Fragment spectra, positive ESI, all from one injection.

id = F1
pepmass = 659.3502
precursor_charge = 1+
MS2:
88.0392 [2%] C3H6NO2+
113.0596 [26%] C6H9O2+
135.0803 [2%] C9H11O+
255.1696 [2%] C13H23N2O3+
319.1988 [4%] C16H28N2NaO3+
321.1778 [15%] C15H26N2NaO4+
363.2246 [2%] C18H32N2NaO4+
405.2354 [2%] C20H34N2NaO5+
407.2149 [47%] C19H32N2NaO6+
443.2504 [2%] C23H36N2NaO5+
493.2515 [20%] C23H38N2NaO8+
573.3144 [8%]
659.3509 [100%] precursor
Result: C33H52N2NaO10+; most likely C33H52N2O10 as [M+Na]+. No structure assigned. Confidence 0.86. It comes off at 327 s.

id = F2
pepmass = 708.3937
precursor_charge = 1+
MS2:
87.0440 [78%] C4H7O2+
113.0596 [100%] C6H9O2+
135.0802 [7%] C9H11O+
161.0960 [10%] C11H13O+
205.1222 [5%] C13H17O2+
291.1585 [5%] C17H23O4+
335.1845 [7%] C19H27O5+
Result: Tentative composition C37H58NO12+. Confidence 0.51. It comes off at 323 s.

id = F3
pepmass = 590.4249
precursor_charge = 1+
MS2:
85.1012 [18%] C6H13+
87.0441 [15%] C4H7O2+
89.0597 [100%]
113.0596 [17%] C6H9O2+
121.0646 [33%] C8H9O+
133.0858 [72%]
135.0802 [49%] C9H11O+
161.0959 [29%] C11H13O+
165.0909 [21%] C10H13O2+
177.1121 [20%]
179.1065 [57%] C11H15O2+
247.2052 [26%] C17H27O+
291.2311 [37%] C19H31O2+
343.1899 [25%]
Result: [M+NH4]+ of C31H56O9; a weak lead is CCCCCCCCCc1ccc(OCCOCCOCCOCCOCCOCCOCCOCCO)cc1 or something close to it. Likely class: Phenol ethers. Confidence 0.52. It comes off at 335 s.
Possible structures for C31H56O9 [M+NH4]+ (probability): CCCCCCCCCc1ccc(OCCOCCOCCOCCOCCOCCOCCOCCO)cc1 (30%); CCCCCCC(C)(C)c1ccc(OCCOCCOCCOCCOCCOCCOCCOCCO)cc1 (20%); none of these (50%)

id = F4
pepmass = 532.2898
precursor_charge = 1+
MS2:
113.0596 [100%] C6H9O2+
135.0802 [8%] C9H11O+
137.0596 [47%] C8H9O2+
161.0960 [7%] C11H13O+
177.0909 [41%] C11H13O2+
379.2110 [7%] C21H31O6+
Result: [M+NH4]+ of C29H38O8, probably iso-Roridine E, CC1=CC(=O)OCC23CCC(C)=CC2OC2CC(OC(=O)C=CC=CC(C(C)O)OCC1)C3(C)C21CO1. Confidence 0.72. It comes off at 325 s.
Possible structures for C29H38O8 [M+NH4]+ (probability): iso-Roridine E, CC1=CC(=O)OCC23CCC(C)=CC2OC2CC(OC(=O)C=CC=CC(C(C)O)OCC1)C3(C)C21CO1 (72%); none of these (28%)

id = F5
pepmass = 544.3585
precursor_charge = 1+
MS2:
83.0855 [16%] C6H11+
87.0440 [8%] C4H7O2+
88.0392 [9%] C3H6NO2+
107.0854 [6%] C8H11+
113.0595 [82%] C6H9O2+
169.1221 [100%] C10H17O2+
255.1699 [21%] C13H23N2O3+
385.2329 [45%] C19H33N2O6+
Result: Tentative composition C27H50N3O8+. Confidence 0.53. It comes off at 332 s.

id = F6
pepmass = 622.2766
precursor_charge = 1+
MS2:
113.0595 [4%] C6H9O2+
135.0802 [9%] C9H11O+
143.0701 [100%] C7H11O3+
173.0959 [10%] C12H13O+
209.0725 [11%] C12H14ClO+
277.1427 [15%] C16H21O4+
369.1458 [11%] C19H26ClO5+
Result: C32H45ClNO9+; most likely C32H41ClO9 as [M+NH4]+. No structure assigned. Confidence 0.89. It comes off at 324 s.
Possible structures for C32H41ClO9 [M+NH4]+ (probability): C=C(C)C(=O)OCC(O)COc1ccc(C(C)(C)c2ccc(OCC(CCl)OCC(O)COC(=O)C(=C)C)cc2)cc1 (in silico) (12%); none of these (88%)

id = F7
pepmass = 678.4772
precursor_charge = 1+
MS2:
85.1012 [18%] C6H13+
87.0440 [26%] C4H7O2+
89.0596 [100%] C4H9O2+
113.0595 [17%] C6H9O2+
121.0646 [37%] C8H9O+
133.0858 [75%] C6H13O3+
135.0802 [39%] C9H11O+
161.0959 [41%] C11H13O+
165.0909 [18%] C10H13O2+
177.1121 [16%] C8H17O4+
205.1221 [25%] C13H17O2+
247.2053 [19%] C17H27O+
267.1585 [21%] C15H23O4+
291.2312 [29%] C19H31O2+
Result: [M+NH4]+ of C35H64O11; a weak lead is CCCCCCCCCc1ccc(OCCOCCOCCOCCOCCOCCOCCOCCOCCOCCO)cc1 or something close to it. Confidence 0.52. It comes off at 333 s.
Possible structures for C35H64O11 [M+NH4]+ (probability): CCCCCCCCCc1ccc(OCCOCCOCCOCCOCCOCCOCCOCCOCCOCCO)cc1 (17%); CCCCCCC(C)(C)c1ccc(OCCOCCOCCOCCOCCOCCOCCOCCOCCOCCO)cc1 (14%); CC(C)CC(C)CC(C)c1ccc(OCCOCCOCCOCCOCCOCCOCCOCCOCCOCCO)cc1 (6%); none of these (63%)

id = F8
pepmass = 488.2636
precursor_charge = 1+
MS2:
113.0595 [100%] C6H9O2+
135.0802 [7%] C9H11O+
137.0595 [83%] C8H9O2+
143.0701 [7%] C7H11O3+
177.0908 [62%] C11H13O2+
335.1845 [11%] C19H27O5+
347.1847 [4%] C20H27O5+
Result: Tentative composition C27H38NO7+. Confidence 0.70. It comes off at 328 s.
Possible structures for C27H34O7 [M+NH4]+ (probability): C=C(C)C(=O)OCCOCC(O)COc1ccc(C(C)(C)c2ccc(OCC3CO3)cc2)cc1 (12%); none of these (88%)

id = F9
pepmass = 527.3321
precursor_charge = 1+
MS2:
83.0856 [21%] C6H11+
87.0440 [9%] C4H7O2+
88.0392 [13%] C3H6NO2+
107.0854 [8%] C8H11+
113.0595 [99%] C6H9O2+
169.1222 [100%] C10H17O2+
255.1699 [22%] C13H23N2O3+
385.2330 [41%] C19H33N2O6+
Result: Tentative composition C27H47N2O8+. Confidence 0.61. It comes off at 332 s.

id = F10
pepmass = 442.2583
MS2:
89.0598 [16%]
113.0596 [76%] C6H9O2+
119.0854 [100%] C9H11+
133.0858 [8%]
135.0803 [12%] C9H11O+
161.0953 [12%] C11H13O+
Result: Tentative composition C26H36NO5+. A better scan would help confirm this. Confidence 0.81. It comes off at 322 s.

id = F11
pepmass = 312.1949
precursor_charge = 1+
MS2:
137.0959 [3%] C9H13O+
162.0911 [3%] C10H12NO+
164.1068 [45%] C10H14NO+
240.1015 [3%] C15H14NO2+
254.1169 [4%] C16H16NO2+
268.1326 [10%] C17H18NO2+
269.1403 [18%] C17H19NO2+•
270.1481 [6%] C17H20NO2+
271.1559 [3%]
282.1481 [3%] C18H20NO2+
284.1640 [7%] C18H22NO2+
296.1635 [3%] C19H22NO2+
297.1713 [8%] C19H23NO2+•
312.1947 [100%] precursor
Result: [M+H]+ of C20H25NO2; a weak lead is CC1=CC(=O)C(C(C)C)=CC1=Nc1cc(C(C)C)c(O)cc1C or something close to it. Confidence 0.51. It comes off at 328 s.
Possible structures for C20H25NO2 [M+H]+ (probability): CC1=CC(=O)C(C(C)C)=CC1=Nc1cc(C(C)C)c(O)cc1C (41%); none of these (59%)

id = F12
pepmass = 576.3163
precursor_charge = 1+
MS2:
113.0595 [100%] C6H9O2+
121.0646 [7%] C8H9O+
135.0802 [20%] C9H11O+
137.0595 [27%] C8H9O2+
155.1064 [6%] C9H15O2+
161.0959 [30%] C11H13O+
177.0907 [32%] C11H13O2+
205.1221 [5%] C13H17O2+
223.1326 [15%] C13H19O3+
Result: Tentative composition C31H46NO9+. Confidence 0.58. It comes off at 323 s.

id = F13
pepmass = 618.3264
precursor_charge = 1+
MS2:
113.0596 [100%] C6H9O2+
129.0545 [32%] C6H9O3+
135.0803 [13%] C9H11O+
161.0960 [13%] C11H13O+
205.1220 [4%] C13H17O2+
267.1588 [5%] C15H23O4+
291.1584 [36%] C17H23O4+
351.1801 [11%] C19H27O6+
Result: [M+NH4]+ of C33H44O10; a weak lead is C=C(C)C(=O)OCCOCC(O)COc1ccc(C(C)(C)c2ccc(OCC(O)COCCOC(=O)C(=C)C)cc2)cc1 or something close to it. Confidence 0.52. It comes off at 334 s.

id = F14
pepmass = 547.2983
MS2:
87.0440 [7%] C4H7O2+
89.0598 [8%]
113.0596 [38%] C6H9O2+
114.0629 [3%]
121.0643 [3%] C8H9O+
133.0857 [6%]
167.1066 [27%] C10H15O2+
189.0907 [41%] C12H13O2+
321.1780 [12%] C15H26N2NaO4+
343.2216 [9%]
407.2150 [12%] C19H32N2NaO6+
459.2791 [3%]
461.2613 [23%] C23H38N2NaO6+
547.2986 [100%] precursor
Result: Tentative composition C27H44N2NaO8+. Confidence 0.51. It comes off at 326 s.

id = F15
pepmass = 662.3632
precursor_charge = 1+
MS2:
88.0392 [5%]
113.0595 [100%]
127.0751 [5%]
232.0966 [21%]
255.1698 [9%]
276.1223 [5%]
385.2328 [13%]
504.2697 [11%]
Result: By mass alone: 127.0751 C7H11O2+, 113.0595 C6H9O2+. Formula candidates: C34H52N3O10+, score 0.11. It comes off at 335 s.

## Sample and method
Sample origin: Homo sapiens
MS platform: Q Exactive
Clinical group: no disease reported
Extract: methanol-water (1:1)
Material: tooth powder
Method: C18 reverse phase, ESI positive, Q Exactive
Dataset: phase2 1000 teeth
MassIVE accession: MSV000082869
